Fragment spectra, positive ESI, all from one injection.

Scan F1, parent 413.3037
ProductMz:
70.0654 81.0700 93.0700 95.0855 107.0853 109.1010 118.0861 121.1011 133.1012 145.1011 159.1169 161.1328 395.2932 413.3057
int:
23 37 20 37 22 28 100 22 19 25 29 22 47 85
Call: Losses from the precursor: H2O to 395.2932. Low-mass fragments fit 161.1328 C12H17+, 159.1169 C12H15+, 145.1011 C11H13+, 118.0861 C5H12NO2+, 109.1010 C8H13+, 107.0853 C8H11+, 95.0855 C7H11+, 93.0700 C7H9+, 81.0700 C6H9+, 70.0654 C4H8N+. Candidate ion formulas, none certain: C21H42N4O2P+ 0.09. Observed at 257 s.

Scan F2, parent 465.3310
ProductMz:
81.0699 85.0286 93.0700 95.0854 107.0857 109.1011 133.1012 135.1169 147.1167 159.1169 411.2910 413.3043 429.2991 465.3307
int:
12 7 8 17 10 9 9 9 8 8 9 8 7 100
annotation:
[C6H9+] [C4H5O2+] [C7H9+] [C7H11+] [C8H11+] [C8H13+] - [C10H15+] [C11H15+] [C12H15+] - - - [C26H45N2O5+ precursor]
Call: Best ion formula, uncertain: C26H45N2O5+. This ion alone may not settle the call. (p = 0.65). Observed at 248 s.

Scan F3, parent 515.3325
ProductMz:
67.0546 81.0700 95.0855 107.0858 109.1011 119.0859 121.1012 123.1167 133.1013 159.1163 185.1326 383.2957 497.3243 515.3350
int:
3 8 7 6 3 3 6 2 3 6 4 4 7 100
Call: Losses from the precursor: H2O to 497.3243. Low-mass fragments fit 159.1163 C12H15+, 123.1167 C9H15+, 119.0859 C9H11+, 109.1011 C8H13+, 107.0858 C8H11+, 95.0855 C7H11+, 81.0700 C6H9+, 67.0546 C5H7+. Candidate ion formulas, none certain: C26H47N2O8+ 0.45. Observed at 252 s.

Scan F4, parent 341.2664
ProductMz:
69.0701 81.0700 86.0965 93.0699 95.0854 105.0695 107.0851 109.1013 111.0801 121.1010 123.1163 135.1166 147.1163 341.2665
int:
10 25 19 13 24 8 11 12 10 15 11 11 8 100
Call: Low-mass fragments fit 135.1166 C10H15+, 123.1163 C9H15+, 109.1013 C8H13+, 107.0851 C8H11+, 105.0695 C8H9+, 95.0854 C7H11+, 93.0699 C7H9+, 86.0965 C5H12N+, 81.0700 C6H9+, 69.0701 C5H9+. Observed at 246 s.

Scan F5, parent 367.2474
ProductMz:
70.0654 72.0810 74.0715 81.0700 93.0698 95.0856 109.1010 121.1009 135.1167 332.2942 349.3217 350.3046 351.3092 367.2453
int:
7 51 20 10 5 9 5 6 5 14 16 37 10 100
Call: Low-mass fragments fit 135.1167 C10H15+, 109.1010 C8H13+, 95.0856 C7H11+, 93.0698 C7H9+, 81.0700 C6H9+, 74.0715 C2H8N3+, 72.0810 C4H10N+, 70.0654 C4H8N+. Observed at 254 s.

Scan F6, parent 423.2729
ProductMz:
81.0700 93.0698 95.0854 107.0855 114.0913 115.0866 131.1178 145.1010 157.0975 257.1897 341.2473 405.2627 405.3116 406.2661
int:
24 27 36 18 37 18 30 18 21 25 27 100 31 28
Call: Losses from the precursor: H2O to 405.2627. Low-mass fragments fit 145.1010 C11H13+, 115.0866 C5H11N2O+, 107.0855 C8H11+, 95.0854 C7H11+, 93.0698 C7H9+, 81.0700 C6H9+. Candidate ion formulas, none certain: C25H35N4O2+ 0.09. Observed at 254 s.

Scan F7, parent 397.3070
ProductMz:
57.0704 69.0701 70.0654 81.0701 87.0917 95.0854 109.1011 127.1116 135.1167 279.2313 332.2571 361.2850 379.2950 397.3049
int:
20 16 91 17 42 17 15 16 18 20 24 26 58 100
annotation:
[C4H9+] [C5H9+] [C4H8N+] [C6H9+] [C4H11N2+] [C7H11+] [C8H13+] [C8H15O+] [C10H15+] [C18H31O2+] [C21H34NO2+ (loss of CH7NO2)] [C22H37N2O2+ (loss of 2 H2O)] [C22H39N2O3+ (loss of H2O)] [C22H41N2O4+ precursor]
Call: Best ion formula, uncertain: C22H41N2O4+. (p = 0.73). Observed at 247 s.

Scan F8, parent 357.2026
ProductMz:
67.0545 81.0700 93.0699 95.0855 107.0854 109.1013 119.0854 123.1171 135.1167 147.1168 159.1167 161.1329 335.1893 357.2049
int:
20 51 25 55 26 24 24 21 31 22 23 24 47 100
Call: Low-mass fragments fit 161.1329 C12H17+, 159.1167 C12H15+, 147.1168 C11H15+, 135.1167 C10H15+, 123.1171 C9H15+, 119.0854 C9H11+, 109.1013 C8H13+, 107.0854 C8H11+, 95.0855 C7H11+, 93.0699 C7H9+, 81.0700 C6H9+, 67.0545 C5H7+. Observed at 250 s.

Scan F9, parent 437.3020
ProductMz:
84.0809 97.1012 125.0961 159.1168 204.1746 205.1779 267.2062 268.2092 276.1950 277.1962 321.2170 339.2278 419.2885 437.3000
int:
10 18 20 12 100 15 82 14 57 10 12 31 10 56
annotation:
[C5H10N+] [C7H13+] [C8H13O+] [C12H15+] [C14H22N+] - [C15H27N2O2+] - [C17H26NO2+] - [C18H29N2O3+] [C18H31N2O4+ (loss of C6H10O)] [C24H39N2O4+ (loss of H2O)] [C24H41N2O5+ precursor]
Call: Best ion formula, uncertain: C24H41N2O5+. (p = 0.64). Observed at 256 s.

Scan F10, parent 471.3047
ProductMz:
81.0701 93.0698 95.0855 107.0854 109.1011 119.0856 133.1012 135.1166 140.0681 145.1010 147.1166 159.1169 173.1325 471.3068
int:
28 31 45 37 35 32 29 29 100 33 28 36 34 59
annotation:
[C6H9+] [C7H9+] [C7H11+] [C8H11+] [C8H13+] [C9H11+] - [C10H15+] - [C11H13+] [C11H15+] [C12H15+] [C13H17+] [C27H44NaO5+ precursor]
Call: C27H44NaO5+; most likely C27H44O5 as [M+Na]+. No structure assigned. This ion alone may not settle the call. (p = 0.72). Observed at 252 s.

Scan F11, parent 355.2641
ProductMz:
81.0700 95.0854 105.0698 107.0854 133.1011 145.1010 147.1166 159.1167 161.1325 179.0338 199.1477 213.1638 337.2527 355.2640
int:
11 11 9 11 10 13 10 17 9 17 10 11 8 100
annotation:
[C6H9+] [C7H11+] [C8H9+] [C8H11+] - [C11H13+] [C11H15+] [C12H15+] [C12H17+] - [C15H19+] [C16H21+] [C24H33O+ (loss of H2O)] [C24H35O2+ precursor]
Call: Ion formula C24H35O2+; adduct and structure open. Likely class: Steroids and steroid derivatives. Possibly formed in the source. (p = 0.94). Observed at 246 s.

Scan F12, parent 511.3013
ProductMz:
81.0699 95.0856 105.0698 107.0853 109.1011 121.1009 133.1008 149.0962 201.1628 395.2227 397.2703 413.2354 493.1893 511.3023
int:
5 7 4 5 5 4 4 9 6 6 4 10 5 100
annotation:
[C6H9+] [C7H11+] [C8H9+] [C8H11+] [C8H13+] - - [C10H13O+] [C15H21+] - [C24H38NaO3+] - - [C29H44NaO6+ precursor]
Call: C29H44NaO6+; most likely C29H44O6 as [M+Na]+. No structure assigned. (p = 0.86). Observed at 255 s.

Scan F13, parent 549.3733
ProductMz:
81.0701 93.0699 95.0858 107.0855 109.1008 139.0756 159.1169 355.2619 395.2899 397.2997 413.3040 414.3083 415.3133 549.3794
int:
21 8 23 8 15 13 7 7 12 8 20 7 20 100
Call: Low-mass fragments fit 159.1169 C12H15+, 109.1008 C8H13+, 107.0855 C8H11+, 95.0858 C7H11+, 93.0699 C7H9+, 81.0701 C6H9+. Observed at 253 s.

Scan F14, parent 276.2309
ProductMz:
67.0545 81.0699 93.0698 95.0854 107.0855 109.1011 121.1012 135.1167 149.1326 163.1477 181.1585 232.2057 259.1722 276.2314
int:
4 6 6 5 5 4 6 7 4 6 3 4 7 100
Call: Low-mass fragments fit 163.1477 C12H19+, 149.1326 C11H17+, 135.1167 C10H15+, 109.1011 C8H13+, 107.0855 C8H11+, 95.0854 C7H11+, 93.0698 C7H9+, 81.0699 C6H9+, 67.0545 C5H7+. Observed at 250 s.

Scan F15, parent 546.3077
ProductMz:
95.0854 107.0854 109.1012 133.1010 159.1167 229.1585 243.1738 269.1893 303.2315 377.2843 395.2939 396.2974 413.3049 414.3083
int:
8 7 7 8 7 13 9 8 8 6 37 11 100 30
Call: Best ion formula, uncertain: C27H48NO8S+. Observed at 255 s.

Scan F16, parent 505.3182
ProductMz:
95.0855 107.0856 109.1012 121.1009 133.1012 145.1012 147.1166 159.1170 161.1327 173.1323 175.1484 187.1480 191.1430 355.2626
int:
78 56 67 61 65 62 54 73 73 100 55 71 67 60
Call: Low-mass fragments fit 173.1323 C13H17+, 161.1327 C12H17+, 159.1170 C12H15+, 147.1166 C11H15+, 145.1012 C11H13+, 109.1012 C8H13+, 107.0856 C8H11+, 95.0855 C7H11+. Observed at 254 s.

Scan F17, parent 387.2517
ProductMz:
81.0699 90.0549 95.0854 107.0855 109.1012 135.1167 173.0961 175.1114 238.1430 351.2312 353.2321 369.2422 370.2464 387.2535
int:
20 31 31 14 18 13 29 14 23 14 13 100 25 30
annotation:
[C6H9+] - [C7H11+] [C8H11+] [C8H13+] [C10H15+] [C12H13O+] [C12H15O+] - [C24H31O2+ (loss of 2 H2O)] - [C24H33O3+ (loss of H2O)] - [C24H35O4+ precursor]
Call: C24H35O4+; most likely C24H34O4 as [M+H]+. No structure assigned. Likely class: Steroids and steroid derivatives. (p = 0.83). Observed at 249 s.

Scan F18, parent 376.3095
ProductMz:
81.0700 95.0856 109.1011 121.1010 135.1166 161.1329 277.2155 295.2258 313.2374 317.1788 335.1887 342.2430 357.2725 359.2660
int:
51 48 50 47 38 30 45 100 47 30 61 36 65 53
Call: Low-mass fragments fit 161.1329 C12H17+, 135.1166 C10H15+, 109.1011 C8H13+, 95.0856 C7H11+, 81.0700 C6H9+. Observed at 250 s.

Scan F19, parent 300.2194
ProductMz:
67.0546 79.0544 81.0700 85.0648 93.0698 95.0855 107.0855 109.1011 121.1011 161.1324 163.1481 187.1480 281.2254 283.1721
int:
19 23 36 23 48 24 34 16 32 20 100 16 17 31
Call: Low-mass fragments fit 163.1481 C12H19+, 109.1011 C8H13+, 107.0855 C8H11+, 95.0855 C7H11+, 93.0698 C7H9+, 81.0700 C6H9+, 79.0544 C6H7+, 67.0546 C5H7+. Observed at 251 s.

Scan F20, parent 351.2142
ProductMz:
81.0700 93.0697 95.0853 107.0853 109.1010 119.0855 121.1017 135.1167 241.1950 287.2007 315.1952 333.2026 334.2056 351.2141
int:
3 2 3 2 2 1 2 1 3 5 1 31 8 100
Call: Best ion formula, uncertain: C20H31O5+. Observed at 247 s.

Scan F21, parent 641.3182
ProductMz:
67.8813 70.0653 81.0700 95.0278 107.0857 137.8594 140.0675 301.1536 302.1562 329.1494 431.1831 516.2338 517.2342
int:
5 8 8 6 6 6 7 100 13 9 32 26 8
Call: Low-mass fragments fit 107.0857 C8H11+, 81.0700 C6H9+, 70.0653 C4H8N+. Observed at 258 s.

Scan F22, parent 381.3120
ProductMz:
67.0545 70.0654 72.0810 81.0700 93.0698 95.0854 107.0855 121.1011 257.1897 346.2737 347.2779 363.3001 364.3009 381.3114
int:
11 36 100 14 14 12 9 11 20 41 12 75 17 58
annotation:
[C5H7+] [C4H8N+] [C4H10N+] [C6H9+] [C7H9+] [C7H11+] [C8H11+] - - [C22H36NO2+ (loss of H2O + NH3)] - [C22H39N2O2+ (loss of H2O)] - [C22H41N2O3+ precursor]
Call: C22H41N2O3+; most likely C22H40N2O3 as [M+H]+. No structure assigned. (p = 0.89). Observed at 246 s.
Structure candidates for C22H40N2O3 [M+H]+, most likely first: CCCCCC(O)C=CC1CCC(=O)C1CCCCC(=O)NCCCCN (in silico) (0.10); other (0.90)

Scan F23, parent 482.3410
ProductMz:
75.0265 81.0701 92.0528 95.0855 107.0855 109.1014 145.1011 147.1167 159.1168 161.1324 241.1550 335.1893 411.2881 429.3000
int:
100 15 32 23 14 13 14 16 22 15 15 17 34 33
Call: Low-mass fragments fit 161.1324 C12H17+, 159.1168 C12H15+, 147.1167 C11H15+, 145.1011 C11H13+, 109.1014 C8H13+, 107.0855 C8H11+, 95.0855 C7H11+, 81.0701 C6H9+. Observed at 254 s.

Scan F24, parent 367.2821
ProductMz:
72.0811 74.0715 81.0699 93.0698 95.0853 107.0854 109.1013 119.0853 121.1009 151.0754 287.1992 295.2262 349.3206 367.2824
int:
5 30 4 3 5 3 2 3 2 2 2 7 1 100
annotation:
- - [C6H9+] [C7H9+] [C7H11+] [C8H11+] [C8H13+] [C9H11+] - [C9H11O2+] [C19H27O2+ (loss of C3H12O2)] [C18H31O3+ (loss of C4H8O)] - [C22H39O4+ precursor]
Call: Best ion formula, uncertain: C22H39O4+. The call may need more than this one scan. (p = 0.53). Observed at 248 s.

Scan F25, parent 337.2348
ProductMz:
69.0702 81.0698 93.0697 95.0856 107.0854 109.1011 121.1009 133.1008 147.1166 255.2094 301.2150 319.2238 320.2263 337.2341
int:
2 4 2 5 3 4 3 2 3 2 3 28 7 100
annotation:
[C5H9+] [C6H9+] [C7H9+] [C7H11+] [C8H11+] [C8H13+] - - [C11H15+] - - [C18H32NaO3+ (loss of H2O)] - [C18H34NaO4+ precursor]
Call: Best ion formula, uncertain: C18H34NaO4+. (p = 0.72). Observed at 253 s.

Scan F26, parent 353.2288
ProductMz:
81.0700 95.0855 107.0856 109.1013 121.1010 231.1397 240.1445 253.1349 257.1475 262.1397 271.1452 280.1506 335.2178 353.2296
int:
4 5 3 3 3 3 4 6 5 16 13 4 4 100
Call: C18H34NaO5+; most likely C18H34O5 as [M+Na]+. No structure assigned. Observed at 258 s.

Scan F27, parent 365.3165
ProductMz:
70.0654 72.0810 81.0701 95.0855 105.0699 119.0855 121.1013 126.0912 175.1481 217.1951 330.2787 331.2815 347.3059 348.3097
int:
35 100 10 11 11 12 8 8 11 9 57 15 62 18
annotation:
[C4H8N+] [C4H10N+] [C6H9+] [C7H11+] [C8H9+] [C9H11+] - [C7H12NO+] [C13H19+] [C16H25+] [C22H36NO+ (loss of H2O + NH3)] - [C22H39N2O+ (loss of H2O)] -
Call: Tentatively the lipid FA 18:3;O amide of putrescine (C22H40N2O2, [M+H]+). (p = 0.81). Observed at 256 s.

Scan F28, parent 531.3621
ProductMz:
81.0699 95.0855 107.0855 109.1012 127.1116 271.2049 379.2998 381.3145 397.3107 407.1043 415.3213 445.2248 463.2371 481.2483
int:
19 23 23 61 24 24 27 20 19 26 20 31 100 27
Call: Low-mass fragments fit 109.1012 C8H13+, 107.0855 C8H11+, 95.0855 C7H11+, 81.0699 C6H9+. Observed at 257 s.

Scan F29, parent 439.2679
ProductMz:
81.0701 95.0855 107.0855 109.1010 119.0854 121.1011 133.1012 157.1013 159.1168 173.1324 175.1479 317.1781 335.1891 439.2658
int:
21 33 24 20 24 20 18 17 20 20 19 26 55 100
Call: Low-mass fragments fit 173.1324 C13H17+, 159.1168 C12H15+, 157.1013 C12H13+, 119.0854 C9H11+, 109.1010 C8H13+, 107.0855 C8H11+, 95.0855 C7H11+, 81.0701 C6H9+. Observed at 251 s.

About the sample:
Organism: Mus musculus
Instrument: Q Exactive
Preparation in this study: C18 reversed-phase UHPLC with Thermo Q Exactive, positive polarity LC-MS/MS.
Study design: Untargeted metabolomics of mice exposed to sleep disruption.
Strain: C57BL/6N
Treatment: sleep disruption (group not specified)
Method: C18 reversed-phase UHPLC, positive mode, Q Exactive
Study: ONR MouseStudy
